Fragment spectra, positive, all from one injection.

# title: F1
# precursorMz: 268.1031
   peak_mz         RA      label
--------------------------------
    92.020       5.82
   109.059       6.04 C2H9N2O3+ (C8H5N3O lost)
   109.965       6.04
   110.035      15.77 C4H4N3O+ (C6H10N2O3 lost)
   120.039       5.59
   120.083      10.52
   130.068       5.82
   135.100       5.82
   136.061     100.00 C5H6N5+ (C5H8O4 lost)
   136.925       5.70
   137.045      93.75 C5H5N4O+ (C5H9NO3 lost)
   137.080       9.28
   140.002       6.82
   154.935       5.82
   156.886       7.16
   157.108       5.59
   161.960      10.06
   180.091       5.82
   183.033       8.28
   188.921       5.93
   192.005       6.26
   195.982       6.60
   199.953       7.60
   200.970       5.82
   201.049       7.60
   211.007       7.94
   223.883       6.93
   250.099       7.39
Ion C10H14N5O4+, likely [M+H]+ of C10H13N5O4; structure open. Class: Purine nucleosides. It comes off at 0.9 min.
Possible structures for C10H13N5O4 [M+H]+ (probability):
- 26% Adenosine, Nc1ncnc2c1ncn2C1OC(CO)C(O)C1O
- 74% not listed

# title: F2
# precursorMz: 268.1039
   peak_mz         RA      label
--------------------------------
    92.979       7.26
    99.048       6.27
   103.055       4.86
   107.059       5.11 C6H7N2+ (C4H7N3O4 lost)
   110.034       5.28 C4H4N3O+ (C6H10N2O3 lost)
   114.918       5.19
   119.040      13.20
   124.989       4.78
   136.061     100.00 C5H6N5+ (C5H8O4 lost)
   137.046      57.13 C5H5N4O+ (C5H9NO3 lost)
   138.049       4.21
   143.938       5.61
   150.020       4.53
   150.977       4.62
   152.068       4.86
   156.893       4.78
   162.053       4.70
   162.949       8.58
   164.010       5.03
   166.918       6.35
   175.904       4.37
   178.025       4.29 C7H4N3O3+ (C3H10N2O lost)
   184.001       4.37
   190.983       5.03
   220.912       4.70
   226.176       5.03
   237.033       4.45
   250.121       4.45
Tentatively Adenosine, Nc1ncnc2c1ncn2C1OC(CO)C(O)C1O or a related isomer (C10H13N5O4, [M+H]+). It comes off at 1.0 min.
Possible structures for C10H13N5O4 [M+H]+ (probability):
- 26% Adenosine, Nc1ncnc2c1ncn2C1OC(CO)C(O)C1O
- 4% 2-(6-aminopurin-9-yl)-5-methoxyoxolane-3,4-diol, COC1OC(n2cnc3c(N)ncnc32)C(O)C1O
- 70% not listed

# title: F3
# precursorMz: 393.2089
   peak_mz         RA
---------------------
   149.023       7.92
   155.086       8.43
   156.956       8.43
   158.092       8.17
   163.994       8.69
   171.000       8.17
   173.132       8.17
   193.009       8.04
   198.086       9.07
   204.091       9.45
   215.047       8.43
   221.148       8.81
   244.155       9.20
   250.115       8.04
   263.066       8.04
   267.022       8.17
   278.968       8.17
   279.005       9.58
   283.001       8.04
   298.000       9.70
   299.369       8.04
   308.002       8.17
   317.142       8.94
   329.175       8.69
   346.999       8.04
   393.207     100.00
Best ion formula, uncertain: C16H34NaO9+. Another ion of the same compound would help confirm this. It comes off at 3.0 min.

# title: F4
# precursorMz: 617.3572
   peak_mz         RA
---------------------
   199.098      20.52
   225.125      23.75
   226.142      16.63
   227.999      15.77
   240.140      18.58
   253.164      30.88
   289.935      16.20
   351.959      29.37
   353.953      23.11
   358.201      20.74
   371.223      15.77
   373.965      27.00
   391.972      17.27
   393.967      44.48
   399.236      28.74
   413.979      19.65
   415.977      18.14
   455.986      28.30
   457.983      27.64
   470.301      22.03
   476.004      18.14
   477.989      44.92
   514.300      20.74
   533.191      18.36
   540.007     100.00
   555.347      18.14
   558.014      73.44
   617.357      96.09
Best ion formula, uncertain: C26H49N8O9+. A better scan would help confirm this. Some main peaks are unassigned, so the spectrum may be mixed. It comes off at 3.2 min.

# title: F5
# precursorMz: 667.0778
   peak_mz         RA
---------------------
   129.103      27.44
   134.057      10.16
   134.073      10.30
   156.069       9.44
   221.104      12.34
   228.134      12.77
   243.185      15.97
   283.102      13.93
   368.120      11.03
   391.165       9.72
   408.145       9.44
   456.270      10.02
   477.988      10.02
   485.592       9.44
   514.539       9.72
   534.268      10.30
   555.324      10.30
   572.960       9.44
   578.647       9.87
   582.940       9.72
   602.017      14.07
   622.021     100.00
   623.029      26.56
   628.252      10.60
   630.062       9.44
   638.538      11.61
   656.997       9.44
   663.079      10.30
Losses from the precursor: C2H7N to 622.021. Fragments with one fitting formula: 129.103 C6H13N2O+. Formula: undetermined. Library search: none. It comes off at 3.4 min.

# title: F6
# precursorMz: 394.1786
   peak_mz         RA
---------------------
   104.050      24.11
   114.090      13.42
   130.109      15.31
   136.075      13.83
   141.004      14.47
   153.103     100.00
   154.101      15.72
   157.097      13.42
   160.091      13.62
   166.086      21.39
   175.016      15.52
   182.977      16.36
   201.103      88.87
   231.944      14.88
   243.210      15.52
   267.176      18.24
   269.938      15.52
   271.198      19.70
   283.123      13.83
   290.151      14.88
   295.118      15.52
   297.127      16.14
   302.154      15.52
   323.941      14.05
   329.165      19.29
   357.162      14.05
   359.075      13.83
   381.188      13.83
Fragments with one fitting formula: 153.103 C8H13N2O+, 104.050 C7H6N+. Formula: undetermined. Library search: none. It comes off at 3.7 min.

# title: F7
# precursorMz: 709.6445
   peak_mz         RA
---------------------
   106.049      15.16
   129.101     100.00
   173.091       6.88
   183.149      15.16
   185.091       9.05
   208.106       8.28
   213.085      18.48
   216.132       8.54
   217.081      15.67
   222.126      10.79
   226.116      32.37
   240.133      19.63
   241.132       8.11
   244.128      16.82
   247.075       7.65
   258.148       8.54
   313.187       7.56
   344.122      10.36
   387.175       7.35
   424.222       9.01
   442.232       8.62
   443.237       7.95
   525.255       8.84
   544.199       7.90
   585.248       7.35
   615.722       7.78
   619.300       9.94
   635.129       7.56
Fragments with one fitting formula: 106.049 C3H8NO3+. Formula: undetermined. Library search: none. It comes off at 4.0 min.

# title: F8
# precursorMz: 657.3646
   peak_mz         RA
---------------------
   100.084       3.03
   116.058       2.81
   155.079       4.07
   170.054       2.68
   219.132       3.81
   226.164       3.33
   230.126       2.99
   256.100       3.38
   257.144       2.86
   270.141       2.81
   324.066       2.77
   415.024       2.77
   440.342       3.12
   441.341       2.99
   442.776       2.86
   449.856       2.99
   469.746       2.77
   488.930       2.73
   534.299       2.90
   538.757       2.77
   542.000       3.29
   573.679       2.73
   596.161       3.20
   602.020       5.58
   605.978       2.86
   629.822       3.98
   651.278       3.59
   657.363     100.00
Best ion formula, uncertain: C28H58NaO15+. Another ion of the same compound would help confirm this. It comes off at 4.0 min.

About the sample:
Species: Homo sapiens
Acquired on: maXis
Study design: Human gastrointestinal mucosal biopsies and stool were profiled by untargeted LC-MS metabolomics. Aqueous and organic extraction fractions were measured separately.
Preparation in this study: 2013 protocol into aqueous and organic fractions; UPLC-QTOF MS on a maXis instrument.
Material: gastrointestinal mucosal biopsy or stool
Method: aqueous extract, maXis
Dataset: Human dataset
MassIVE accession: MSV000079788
